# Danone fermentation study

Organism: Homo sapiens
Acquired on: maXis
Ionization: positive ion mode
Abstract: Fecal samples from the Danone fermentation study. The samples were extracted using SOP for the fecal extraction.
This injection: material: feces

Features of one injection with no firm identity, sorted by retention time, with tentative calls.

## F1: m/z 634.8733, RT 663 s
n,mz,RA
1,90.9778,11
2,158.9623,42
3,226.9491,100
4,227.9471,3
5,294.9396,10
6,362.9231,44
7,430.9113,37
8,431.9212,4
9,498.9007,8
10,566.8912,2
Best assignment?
Likely inorganic or metal-containing ion. Confidence 0.80.

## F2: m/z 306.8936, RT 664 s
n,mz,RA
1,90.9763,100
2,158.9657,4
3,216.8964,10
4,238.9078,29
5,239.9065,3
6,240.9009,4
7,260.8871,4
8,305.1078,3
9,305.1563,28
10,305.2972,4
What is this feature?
Likely inorganic or metal-containing ion. Confidence 0.80.

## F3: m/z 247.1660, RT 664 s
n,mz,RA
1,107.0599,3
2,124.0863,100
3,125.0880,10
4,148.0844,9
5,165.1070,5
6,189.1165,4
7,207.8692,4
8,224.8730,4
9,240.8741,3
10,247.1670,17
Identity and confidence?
Ion formula C12H19N6+; adduct and structure open. A better scan would help confirm this. Confidence 0.97.
Peaks: m/z 247.1670 C12H19N6+ precursor; m/z 124.0863 C6H10N3+

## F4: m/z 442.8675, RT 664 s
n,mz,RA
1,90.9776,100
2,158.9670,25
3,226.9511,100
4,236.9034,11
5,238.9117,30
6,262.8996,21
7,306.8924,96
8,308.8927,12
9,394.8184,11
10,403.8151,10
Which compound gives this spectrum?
Likely inorganic or metal-containing ion. Confidence 0.65.

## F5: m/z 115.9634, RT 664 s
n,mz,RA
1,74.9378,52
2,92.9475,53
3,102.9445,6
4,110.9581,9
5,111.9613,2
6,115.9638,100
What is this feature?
Likely inorganic or metal-containing ion. Confidence 0.80.

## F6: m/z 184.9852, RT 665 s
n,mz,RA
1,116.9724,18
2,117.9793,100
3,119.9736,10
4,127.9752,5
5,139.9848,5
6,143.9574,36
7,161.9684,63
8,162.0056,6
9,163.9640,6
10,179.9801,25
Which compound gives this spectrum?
Likely inorganic or metal-containing ion. Confidence 0.80.

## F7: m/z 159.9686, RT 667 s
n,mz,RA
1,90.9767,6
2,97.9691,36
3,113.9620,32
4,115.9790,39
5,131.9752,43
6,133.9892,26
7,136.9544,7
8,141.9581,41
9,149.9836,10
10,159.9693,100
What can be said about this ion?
Likely inorganic or metal-containing ion. Confidence 0.80.

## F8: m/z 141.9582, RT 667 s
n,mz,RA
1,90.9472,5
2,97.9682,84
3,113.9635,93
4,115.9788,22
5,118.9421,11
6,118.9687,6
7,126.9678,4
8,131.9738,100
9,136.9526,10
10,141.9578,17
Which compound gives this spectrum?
Likely inorganic or metal-containing ion. Confidence 0.80.

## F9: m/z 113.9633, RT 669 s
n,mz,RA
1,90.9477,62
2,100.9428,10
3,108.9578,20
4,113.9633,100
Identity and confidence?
Likely iron adduct ion: FeC2H4NO+. A better scan would help confirm this. Confidence 0.93.

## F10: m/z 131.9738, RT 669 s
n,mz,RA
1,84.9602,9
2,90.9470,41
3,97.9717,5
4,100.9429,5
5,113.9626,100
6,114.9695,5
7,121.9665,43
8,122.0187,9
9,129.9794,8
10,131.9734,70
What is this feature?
Likely inorganic or metal-containing ion. Confidence 0.80.

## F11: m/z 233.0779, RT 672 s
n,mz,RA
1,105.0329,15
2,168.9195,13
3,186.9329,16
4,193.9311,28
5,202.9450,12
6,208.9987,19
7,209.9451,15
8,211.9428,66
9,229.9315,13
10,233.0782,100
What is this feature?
Tentative composition C11H14NaO4+. Another ion of the same compound would help confirm this. Much of the strong signal is not assigned to this ion.

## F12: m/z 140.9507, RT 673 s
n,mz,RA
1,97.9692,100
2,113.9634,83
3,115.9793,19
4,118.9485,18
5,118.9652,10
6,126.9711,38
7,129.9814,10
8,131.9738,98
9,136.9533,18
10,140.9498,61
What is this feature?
Likely inorganic or metal-containing ion. Confidence 0.80.

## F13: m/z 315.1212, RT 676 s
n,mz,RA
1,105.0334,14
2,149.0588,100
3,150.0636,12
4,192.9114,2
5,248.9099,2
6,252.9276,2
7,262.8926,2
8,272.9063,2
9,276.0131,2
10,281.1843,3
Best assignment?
[M+H]+ of C18H18O5, probably Diethylene glycol dibenzoate, O=C(OCCOCCOC(=O)c1ccccc1)c1ccccc1. A better scan would help confirm this. Confidence 0.82.
Peaks: m/z 149.0588 C9H9O2+ (*CCOC(=O)c1ccccc1); m/z 105.0334 C7H5O+ benzoyl
Chance of each structure for C18H18O5 [M+H]+: Diethylene glycol dibenzoate, O=C(OCCOCCOC(=O)c1ccccc1)c1ccccc1: 82%; none of these: 18%

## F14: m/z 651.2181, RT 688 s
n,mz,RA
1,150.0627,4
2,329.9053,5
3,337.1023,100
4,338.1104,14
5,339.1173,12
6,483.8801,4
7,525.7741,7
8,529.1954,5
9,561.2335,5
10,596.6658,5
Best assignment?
Ion formula C36H36NaO10+; adduct and structure open. A better scan would help confirm this. Confidence 0.96.
Peaks: m/z 529.1954 C33H30NaO5+; m/z 339.1173 C27H15+

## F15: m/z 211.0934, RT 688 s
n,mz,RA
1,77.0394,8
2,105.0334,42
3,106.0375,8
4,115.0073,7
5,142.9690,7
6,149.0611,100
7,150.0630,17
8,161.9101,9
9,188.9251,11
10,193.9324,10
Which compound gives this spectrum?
Tentative composition C9H16NaO4+. A better scan would help confirm this.

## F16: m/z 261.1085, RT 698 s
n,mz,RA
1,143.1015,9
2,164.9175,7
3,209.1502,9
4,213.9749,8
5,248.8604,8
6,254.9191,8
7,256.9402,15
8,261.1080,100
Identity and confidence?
Tentative composition C13H18NaO4+. Another ion of the same compound would help confirm this.

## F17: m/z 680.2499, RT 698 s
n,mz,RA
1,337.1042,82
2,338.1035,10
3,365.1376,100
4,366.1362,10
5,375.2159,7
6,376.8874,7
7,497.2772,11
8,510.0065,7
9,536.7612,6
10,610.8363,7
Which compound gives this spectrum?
Tentative composition C35H35N8O5S+. What was isolated is the M+1 isotope of that ion. Confidence 0.60.

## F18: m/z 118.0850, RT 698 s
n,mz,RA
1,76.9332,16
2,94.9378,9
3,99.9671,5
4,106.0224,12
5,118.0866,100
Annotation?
Likely inorganic or metal-containing ion. A better scan would help confirm this. Confidence 0.57.

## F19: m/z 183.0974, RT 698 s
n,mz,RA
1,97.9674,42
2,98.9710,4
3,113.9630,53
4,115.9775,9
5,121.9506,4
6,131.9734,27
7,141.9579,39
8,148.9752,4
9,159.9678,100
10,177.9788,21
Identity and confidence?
Likely inorganic or metal-containing ion. Confidence 0.80.

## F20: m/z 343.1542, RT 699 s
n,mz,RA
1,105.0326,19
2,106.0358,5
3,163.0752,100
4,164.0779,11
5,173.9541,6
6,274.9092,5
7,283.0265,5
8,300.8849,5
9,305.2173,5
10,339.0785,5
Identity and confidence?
[M+H]+ of C20H22O5; a weak lead is Di(propylene glycol) dibenzoate, CC(COCC(C)OC(=O)c1ccccc1)OC(=O)c1ccccc1 or something close to it. A better scan would help confirm this. Confidence 0.69.
Peaks: m/z 163.0752 C10H11O2+; m/z 105.0326 C7H5O+
Chance of each structure for C20H22O5 [M+H]+: Di(propylene glycol) dibenzoate, CC(COCC(C)OC(=O)c1ccccc1)OC(=O)c1ccccc1: 46%; 2-(2-benzoyloxypropoxy)propyl benzoate, CC(COC(=O)c1ccccc1)OCC(C)OC(=O)c1ccccc1: 5%; 3-(3-benzoyloxypropoxy)propyl benzoate, O=C(OCCCOCCCOC(=O)c1ccccc1)c1ccccc1: 4%; none of these: 45%

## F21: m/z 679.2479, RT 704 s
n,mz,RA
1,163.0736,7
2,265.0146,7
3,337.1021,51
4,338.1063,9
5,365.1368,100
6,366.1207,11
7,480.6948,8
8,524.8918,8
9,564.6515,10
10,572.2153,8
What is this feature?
Tentative composition C35H35N8O5S+. A better scan would help confirm this. Confidence 0.72.
Chance of each structure for C35H34N8O5S [M+H]+: [C-]#[N+]C(=Cc1cc2c(s1)-c1ccc(N(C)CCOC(=O)NCc3ccc(COc4nc(N)nc5nc[nH]c45)cc3)cc1C2(C)C)C(=O)OC: 13%; COC(=O)C(C#N)=Cc1cc2c(s1)-c1ccc(N(C)CCOC(=O)NCc3ccc(COc4nc(N)nc5nc[nH]c45)cc3)cc1C2(C)C: 7%; none of these: 80%

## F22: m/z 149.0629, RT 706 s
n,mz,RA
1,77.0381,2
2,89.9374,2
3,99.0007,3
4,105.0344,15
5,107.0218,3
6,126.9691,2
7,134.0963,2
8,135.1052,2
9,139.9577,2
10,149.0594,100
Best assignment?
Formula: undetermined. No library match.

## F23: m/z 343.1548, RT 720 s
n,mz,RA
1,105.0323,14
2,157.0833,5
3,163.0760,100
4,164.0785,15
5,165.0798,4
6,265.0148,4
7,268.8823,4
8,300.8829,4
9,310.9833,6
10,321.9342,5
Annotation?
[M+H]+ of C20H22O5; probably Di(propylene glycol) dibenzoate, CC(COCC(C)OC(=O)c1ccccc1)OC(=O)c1ccccc1 or a near isomer. A better scan would help confirm this. Confidence 0.76.
Peaks: m/z 163.0760 C10H11O2+
Chance of each structure for C20H22O5 [M+H]+: Di(propylene glycol) dibenzoate, CC(COCC(C)OC(=O)c1ccccc1)OC(=O)c1ccccc1: 35%; 2-(2-benzoyloxypropoxy)propyl benzoate, CC(COC(=O)c1ccccc1)OCC(C)OC(=O)c1ccccc1: 8%; 3-(3-benzoyloxypropoxy)propyl benzoate, O=C(OCCCOCCCOC(=O)c1ccccc1)c1ccccc1: 7%; 2-(1-benzoyloxypropan-2-yloxy)propyl benzoate, CC(COC(=O)c1ccccc1)OC(C)COC(=O)c1ccccc1: 6%; none of these: 44%

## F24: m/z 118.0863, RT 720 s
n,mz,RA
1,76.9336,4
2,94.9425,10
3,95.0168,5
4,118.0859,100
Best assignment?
Ion formula C5H12NO2+; adduct and structure open.

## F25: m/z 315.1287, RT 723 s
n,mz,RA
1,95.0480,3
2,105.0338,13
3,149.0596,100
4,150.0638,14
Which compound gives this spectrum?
Formula candidates: C11H23O10+ 0.39. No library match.

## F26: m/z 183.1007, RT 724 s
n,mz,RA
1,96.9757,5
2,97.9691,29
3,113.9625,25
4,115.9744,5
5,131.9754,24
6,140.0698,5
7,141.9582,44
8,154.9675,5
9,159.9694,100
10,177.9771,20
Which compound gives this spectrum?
Likely inorganic or metal-containing ion. Confidence 0.80.

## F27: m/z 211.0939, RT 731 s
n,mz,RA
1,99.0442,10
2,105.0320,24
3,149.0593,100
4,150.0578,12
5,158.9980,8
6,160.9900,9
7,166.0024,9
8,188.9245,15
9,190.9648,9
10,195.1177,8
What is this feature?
Tentative composition C9H16NaO4+. A better scan would help confirm this.

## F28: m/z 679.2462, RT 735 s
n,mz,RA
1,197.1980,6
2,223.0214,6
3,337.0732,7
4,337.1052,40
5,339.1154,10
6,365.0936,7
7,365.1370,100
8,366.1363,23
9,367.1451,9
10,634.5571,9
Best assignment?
Tentative composition C35H35N8O5S+. A better scan would help confirm this. Confidence 0.73.
Chance of each structure for C35H34N8O5S [M+H]+: [C-]#[N+]C(=Cc1cc2c(s1)-c1ccc(N(C)CCOC(=O)NCc3ccc(COc4nc(N)nc5nc[nH]c45)cc3)cc1C2(C)C)C(=O)OC: 19%; COC(=O)C(C#N)=Cc1cc2c(s1)-c1ccc(N(C)CCOC(=O)NCc3ccc(COc4nc(N)nc5nc[nH]c45)cc3)cc1C2(C)C: 8%; none of these: 73%

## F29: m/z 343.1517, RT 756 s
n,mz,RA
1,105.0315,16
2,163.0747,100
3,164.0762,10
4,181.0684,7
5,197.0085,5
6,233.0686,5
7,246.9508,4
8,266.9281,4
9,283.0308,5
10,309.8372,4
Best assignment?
[M+H]+ of C20H22O5; a weak lead is Di(propylene glycol) dibenzoate, CC(COCC(C)OC(=O)c1ccccc1)OC(=O)c1ccccc1 or something close to it. A better scan would help confirm this. Confidence 0.68.
Peaks: m/z 163.0747 C10H11O2+
Chance of each structure for C20H22O5 [M+H]+: Di(propylene glycol) dibenzoate, CC(COCC(C)OC(=O)c1ccccc1)OC(=O)c1ccccc1: 46%; 2-(2-benzoyloxypropoxy)propyl benzoate, CC(COC(=O)c1ccccc1)OCC(C)OC(=O)c1ccccc1: 6%; 3-(3-benzoyloxypropoxy)propyl benzoate, O=C(OCCCOCCCOC(=O)c1ccccc1)c1ccccc1: 5%; none of these: 43%

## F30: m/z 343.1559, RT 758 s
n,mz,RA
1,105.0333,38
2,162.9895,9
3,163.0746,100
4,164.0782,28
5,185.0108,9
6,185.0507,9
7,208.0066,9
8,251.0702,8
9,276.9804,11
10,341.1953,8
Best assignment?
[M+H]+ of C20H22O5; a weak lead is Di(propylene glycol) dibenzoate, CC(COCC(C)OC(=O)c1ccccc1)OC(=O)c1ccccc1 or something close to it. A better scan would help confirm this. Confidence 0.65.
Peaks: m/z 163.0746 C10H11O2+; m/z 105.0333 C7H5O+
Chance of each structure for C20H22O5 [M+H]+: Di(propylene glycol) dibenzoate, CC(COCC(C)OC(=O)c1ccccc1)OC(=O)c1ccccc1: 42%; 2-(2-benzoyloxypropoxy)propyl benzoate, CC(COC(=O)c1ccccc1)OCC(C)OC(=O)c1ccccc1: 6%; 3-(3-benzoyloxypropoxy)propyl benzoate, O=C(OCCCOCCCOC(=O)c1ccccc1)c1ccccc1: 4%; none of these: 48%

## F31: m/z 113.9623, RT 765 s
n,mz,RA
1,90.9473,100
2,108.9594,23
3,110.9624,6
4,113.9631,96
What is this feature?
Likely inorganic or metal-containing ion. A better scan would help confirm this. Confidence 0.74.

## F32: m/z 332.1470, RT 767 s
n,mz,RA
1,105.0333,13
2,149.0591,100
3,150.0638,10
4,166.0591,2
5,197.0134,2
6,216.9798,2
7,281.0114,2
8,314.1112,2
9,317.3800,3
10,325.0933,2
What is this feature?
[M+NH4]+ of C18H18O5, probably Diethylene glycol dibenzoate, O=C(OCCOCCOC(=O)c1ccccc1)c1ccccc1. A better scan would help confirm this. Confidence 0.71.
Peaks: m/z 149.0591 C9H9O2+ (*CCOC(=O)c1ccccc1); m/z 105.0333 C7H5O+ benzoyl
Chance of each structure for C18H18O5 [M+NH4]+: Diethylene glycol dibenzoate, O=C(OCCOCCOC(=O)c1ccccc1)c1ccccc1: 71%; none of these: 29%

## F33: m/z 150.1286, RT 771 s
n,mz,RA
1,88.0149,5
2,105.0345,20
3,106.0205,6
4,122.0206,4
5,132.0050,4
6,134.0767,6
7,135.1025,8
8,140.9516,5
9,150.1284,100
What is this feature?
Tentative composition C10H16N+. A better scan would help confirm this.

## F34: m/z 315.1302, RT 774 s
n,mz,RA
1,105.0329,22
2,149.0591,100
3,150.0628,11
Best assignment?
Formula candidates: C12H19N4O6+ 0.16. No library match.
